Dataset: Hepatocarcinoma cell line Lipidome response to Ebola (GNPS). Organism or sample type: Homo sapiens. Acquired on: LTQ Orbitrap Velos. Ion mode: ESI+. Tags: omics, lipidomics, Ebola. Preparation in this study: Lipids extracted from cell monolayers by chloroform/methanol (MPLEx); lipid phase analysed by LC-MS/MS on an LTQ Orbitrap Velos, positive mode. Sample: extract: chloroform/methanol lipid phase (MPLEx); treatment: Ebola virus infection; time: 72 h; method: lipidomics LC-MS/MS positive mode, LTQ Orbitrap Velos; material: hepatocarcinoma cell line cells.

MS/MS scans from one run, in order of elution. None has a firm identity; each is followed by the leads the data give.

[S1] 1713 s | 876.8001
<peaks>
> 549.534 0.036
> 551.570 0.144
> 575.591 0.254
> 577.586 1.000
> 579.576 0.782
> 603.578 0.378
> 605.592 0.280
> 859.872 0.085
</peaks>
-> The ion is C55H106NO6+. A better scan would help confirm this.

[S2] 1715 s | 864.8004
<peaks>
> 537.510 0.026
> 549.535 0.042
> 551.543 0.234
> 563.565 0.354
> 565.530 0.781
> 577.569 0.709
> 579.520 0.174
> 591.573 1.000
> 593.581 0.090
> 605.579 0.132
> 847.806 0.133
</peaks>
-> Tentative composition C54H106NO6+. A better scan would help confirm this.

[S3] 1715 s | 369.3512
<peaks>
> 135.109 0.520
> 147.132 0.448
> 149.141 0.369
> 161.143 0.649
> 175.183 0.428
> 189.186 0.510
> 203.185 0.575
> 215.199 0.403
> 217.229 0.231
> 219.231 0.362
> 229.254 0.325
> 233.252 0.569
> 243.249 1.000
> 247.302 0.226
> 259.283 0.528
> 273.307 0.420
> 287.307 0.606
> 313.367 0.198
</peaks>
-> The ion is C27H45+. A better scan would help confirm this. Much of the strong signal is not assigned to this ion.

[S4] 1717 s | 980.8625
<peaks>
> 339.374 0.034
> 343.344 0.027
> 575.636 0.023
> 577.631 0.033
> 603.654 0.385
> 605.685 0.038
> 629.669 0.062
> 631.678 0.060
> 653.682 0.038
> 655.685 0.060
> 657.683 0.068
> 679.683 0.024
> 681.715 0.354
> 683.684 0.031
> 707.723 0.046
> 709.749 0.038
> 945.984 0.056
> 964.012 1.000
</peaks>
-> Tentative composition C63H114NO6+. A better scan would help confirm this. Much of the strong signal is not assigned to this ion.

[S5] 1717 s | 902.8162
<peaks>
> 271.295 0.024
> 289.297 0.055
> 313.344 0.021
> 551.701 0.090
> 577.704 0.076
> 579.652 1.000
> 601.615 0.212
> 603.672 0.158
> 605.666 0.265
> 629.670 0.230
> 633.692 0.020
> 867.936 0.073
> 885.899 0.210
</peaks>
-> Tentative composition C57H108NO6+.

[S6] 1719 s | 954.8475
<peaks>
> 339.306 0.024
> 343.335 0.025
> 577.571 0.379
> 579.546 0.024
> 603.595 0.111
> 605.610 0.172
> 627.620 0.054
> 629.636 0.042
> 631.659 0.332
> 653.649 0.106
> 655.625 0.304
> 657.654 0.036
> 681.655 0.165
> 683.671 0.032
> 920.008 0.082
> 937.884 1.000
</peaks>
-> Tentative composition C61H112NO6+.

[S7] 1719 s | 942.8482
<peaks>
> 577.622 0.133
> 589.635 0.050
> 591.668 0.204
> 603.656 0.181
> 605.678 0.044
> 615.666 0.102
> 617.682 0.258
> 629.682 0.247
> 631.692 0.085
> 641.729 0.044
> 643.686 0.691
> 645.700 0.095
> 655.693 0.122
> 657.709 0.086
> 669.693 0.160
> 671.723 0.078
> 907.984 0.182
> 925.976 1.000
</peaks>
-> Tentative composition C60H112NO6+.

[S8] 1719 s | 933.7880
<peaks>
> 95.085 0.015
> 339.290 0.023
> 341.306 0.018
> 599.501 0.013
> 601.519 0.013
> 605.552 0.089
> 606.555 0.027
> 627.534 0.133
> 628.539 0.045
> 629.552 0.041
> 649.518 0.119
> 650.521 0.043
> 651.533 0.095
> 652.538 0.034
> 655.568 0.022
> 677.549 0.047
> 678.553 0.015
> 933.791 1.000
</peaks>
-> Tentative composition C59H106NaO6+.
Peak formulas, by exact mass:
933.791 C59H106NaO6+ (precursor)
677.549 C43H74NaO4+
655.568 C43H75O4+
649.518 C41H70NaO4+
629.552 C41H73O4+
605.552 C39H73O4+
599.501 C37H68NaO4+
341.306 C21H41O3+
339.290 C21H39O3+
95.085 C7H11+

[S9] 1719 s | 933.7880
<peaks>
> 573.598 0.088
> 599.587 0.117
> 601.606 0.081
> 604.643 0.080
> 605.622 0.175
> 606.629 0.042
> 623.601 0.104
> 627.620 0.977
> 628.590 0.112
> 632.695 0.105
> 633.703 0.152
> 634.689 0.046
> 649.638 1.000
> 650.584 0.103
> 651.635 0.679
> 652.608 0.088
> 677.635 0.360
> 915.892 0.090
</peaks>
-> Tentative composition C59H106NaO6+. A better scan would help confirm this.

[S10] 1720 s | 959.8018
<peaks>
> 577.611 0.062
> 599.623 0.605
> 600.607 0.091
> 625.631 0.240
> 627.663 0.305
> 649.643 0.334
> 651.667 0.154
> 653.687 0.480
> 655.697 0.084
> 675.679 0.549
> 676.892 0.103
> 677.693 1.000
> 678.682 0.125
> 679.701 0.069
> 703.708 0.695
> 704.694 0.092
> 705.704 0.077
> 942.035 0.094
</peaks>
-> Tentative composition C61H108NaO6+.
Peak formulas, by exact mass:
651.667 C43H87O3+
625.631 C44H81O+

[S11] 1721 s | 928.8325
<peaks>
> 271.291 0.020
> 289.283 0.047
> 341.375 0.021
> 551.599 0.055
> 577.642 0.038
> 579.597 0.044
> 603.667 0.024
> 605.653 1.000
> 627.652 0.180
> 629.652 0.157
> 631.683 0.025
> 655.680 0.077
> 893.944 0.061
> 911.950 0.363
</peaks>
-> The ion is C59H110NO6+. A better scan would help confirm this.

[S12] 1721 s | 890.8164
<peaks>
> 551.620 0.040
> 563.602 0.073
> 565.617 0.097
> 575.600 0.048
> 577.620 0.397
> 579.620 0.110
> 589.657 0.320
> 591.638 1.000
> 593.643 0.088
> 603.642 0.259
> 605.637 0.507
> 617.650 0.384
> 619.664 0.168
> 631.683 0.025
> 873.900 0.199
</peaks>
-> Tentative composition C56H108NO6+. A better scan would help confirm this.

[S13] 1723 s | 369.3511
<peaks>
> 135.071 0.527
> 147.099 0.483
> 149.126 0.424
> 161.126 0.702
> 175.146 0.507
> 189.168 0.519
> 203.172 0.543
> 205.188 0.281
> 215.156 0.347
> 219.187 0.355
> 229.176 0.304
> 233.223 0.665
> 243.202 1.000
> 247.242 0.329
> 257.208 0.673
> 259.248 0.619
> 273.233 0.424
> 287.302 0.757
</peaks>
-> The ion is C27H45+. A better scan would help confirm this. Much of the strong signal is not assigned to this ion.

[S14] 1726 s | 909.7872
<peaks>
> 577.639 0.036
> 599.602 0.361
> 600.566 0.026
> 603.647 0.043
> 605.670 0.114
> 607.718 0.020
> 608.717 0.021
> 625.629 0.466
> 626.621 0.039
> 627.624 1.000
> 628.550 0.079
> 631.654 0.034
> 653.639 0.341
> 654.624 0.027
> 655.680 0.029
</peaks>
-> The ion is C57H106NaO6+. A better scan would help confirm this.

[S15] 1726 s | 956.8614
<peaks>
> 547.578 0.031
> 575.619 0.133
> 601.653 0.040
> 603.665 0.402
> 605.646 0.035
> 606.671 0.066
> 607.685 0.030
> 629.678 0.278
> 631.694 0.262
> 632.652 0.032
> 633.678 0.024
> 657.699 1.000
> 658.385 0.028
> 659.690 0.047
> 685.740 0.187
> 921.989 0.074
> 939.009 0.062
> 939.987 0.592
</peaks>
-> Tentative composition C61H114NO6+.

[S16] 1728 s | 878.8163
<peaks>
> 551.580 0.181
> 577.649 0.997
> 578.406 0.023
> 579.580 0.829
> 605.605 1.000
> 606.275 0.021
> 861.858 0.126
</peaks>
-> Tentative composition C55H108NO6+. A better scan would help confirm this.

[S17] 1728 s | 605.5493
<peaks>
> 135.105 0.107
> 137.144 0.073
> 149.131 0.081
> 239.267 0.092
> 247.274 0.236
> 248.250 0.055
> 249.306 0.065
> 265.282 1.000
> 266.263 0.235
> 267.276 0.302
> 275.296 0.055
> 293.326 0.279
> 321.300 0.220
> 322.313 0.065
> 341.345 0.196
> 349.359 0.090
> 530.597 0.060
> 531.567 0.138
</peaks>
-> Tentative composition C39H73O4+.

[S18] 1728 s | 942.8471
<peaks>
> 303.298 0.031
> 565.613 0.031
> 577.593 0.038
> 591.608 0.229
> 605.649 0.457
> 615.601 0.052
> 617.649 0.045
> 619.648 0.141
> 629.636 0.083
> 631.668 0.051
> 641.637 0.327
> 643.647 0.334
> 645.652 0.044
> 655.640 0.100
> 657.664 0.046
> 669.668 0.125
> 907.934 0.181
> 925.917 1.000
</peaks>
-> Tentative composition C60H112NO6+.

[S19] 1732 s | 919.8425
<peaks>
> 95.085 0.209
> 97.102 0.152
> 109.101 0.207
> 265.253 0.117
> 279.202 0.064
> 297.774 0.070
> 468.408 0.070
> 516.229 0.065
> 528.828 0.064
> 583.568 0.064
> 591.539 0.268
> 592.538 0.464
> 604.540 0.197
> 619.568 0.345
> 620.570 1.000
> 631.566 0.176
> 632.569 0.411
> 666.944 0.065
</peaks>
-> Tentative composition C57H111N2O6+. Another ion of the same compound would help confirm this.
Peak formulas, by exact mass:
631.566 C41H75O4+
619.568 C40H75O4+
583.568 C37H75O4+
265.253 C18H33O+
109.101 C8H13+
97.102 C7H13+
95.085 C7H11+

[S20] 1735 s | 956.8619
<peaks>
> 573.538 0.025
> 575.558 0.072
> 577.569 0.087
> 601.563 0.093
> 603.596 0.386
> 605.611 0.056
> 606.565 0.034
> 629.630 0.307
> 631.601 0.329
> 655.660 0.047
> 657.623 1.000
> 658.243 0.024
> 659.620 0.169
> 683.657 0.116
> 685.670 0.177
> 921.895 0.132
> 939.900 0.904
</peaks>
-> Tentative composition C61H114NO6+.

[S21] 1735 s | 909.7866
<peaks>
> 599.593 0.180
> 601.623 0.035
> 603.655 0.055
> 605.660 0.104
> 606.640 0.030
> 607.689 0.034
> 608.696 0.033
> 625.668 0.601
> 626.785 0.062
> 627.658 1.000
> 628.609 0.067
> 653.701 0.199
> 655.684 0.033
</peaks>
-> The ion is C57H106NaO6+. A better scan would help confirm this.

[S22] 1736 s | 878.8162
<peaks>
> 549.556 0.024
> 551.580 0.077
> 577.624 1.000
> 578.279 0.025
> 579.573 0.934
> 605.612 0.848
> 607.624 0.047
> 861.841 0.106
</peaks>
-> Tentative composition C55H108NO6+.
Peak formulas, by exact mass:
579.573 C38H75O3+

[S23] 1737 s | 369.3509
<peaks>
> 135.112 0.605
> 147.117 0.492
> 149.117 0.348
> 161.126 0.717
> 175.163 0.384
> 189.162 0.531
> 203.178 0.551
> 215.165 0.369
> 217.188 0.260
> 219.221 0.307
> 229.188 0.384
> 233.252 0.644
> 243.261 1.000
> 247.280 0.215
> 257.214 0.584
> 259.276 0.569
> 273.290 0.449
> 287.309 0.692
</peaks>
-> Tentative composition C27H45+. A better scan would help confirm this. Much of the strong signal is not assigned to this ion.

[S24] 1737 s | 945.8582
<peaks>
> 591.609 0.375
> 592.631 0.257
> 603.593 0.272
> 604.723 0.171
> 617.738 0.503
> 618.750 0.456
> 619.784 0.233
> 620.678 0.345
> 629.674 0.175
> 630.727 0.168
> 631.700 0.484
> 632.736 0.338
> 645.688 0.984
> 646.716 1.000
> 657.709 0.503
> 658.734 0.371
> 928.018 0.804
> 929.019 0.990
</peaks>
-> The ion is C59H113N2O6+. Another ion of the same compound would help confirm this.

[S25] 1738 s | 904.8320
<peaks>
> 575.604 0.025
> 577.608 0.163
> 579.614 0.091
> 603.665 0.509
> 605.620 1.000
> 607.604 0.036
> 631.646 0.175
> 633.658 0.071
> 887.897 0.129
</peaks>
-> The ion is C57H110NO6+. A better scan would help confirm this.
